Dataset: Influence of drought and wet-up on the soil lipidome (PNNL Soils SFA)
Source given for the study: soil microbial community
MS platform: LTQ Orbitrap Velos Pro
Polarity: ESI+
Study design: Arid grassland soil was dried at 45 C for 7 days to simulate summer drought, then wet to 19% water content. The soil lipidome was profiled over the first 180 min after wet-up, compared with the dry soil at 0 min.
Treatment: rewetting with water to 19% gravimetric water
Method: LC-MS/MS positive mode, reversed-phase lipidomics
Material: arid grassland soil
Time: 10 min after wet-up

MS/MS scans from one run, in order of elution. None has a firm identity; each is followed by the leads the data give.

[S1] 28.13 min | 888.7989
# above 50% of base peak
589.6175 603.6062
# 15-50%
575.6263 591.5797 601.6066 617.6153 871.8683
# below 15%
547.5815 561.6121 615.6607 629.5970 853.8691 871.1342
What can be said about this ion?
Tentative composition C56H106NO6+.

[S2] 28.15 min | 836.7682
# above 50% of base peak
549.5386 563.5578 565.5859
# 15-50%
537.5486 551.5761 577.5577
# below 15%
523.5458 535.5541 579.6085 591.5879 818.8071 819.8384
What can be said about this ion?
Tentative composition C52H102NO6+. A better scan would help confirm this.

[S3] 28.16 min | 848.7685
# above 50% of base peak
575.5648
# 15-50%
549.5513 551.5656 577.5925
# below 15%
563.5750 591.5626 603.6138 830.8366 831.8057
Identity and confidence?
Tentative composition C53H102NO6+.
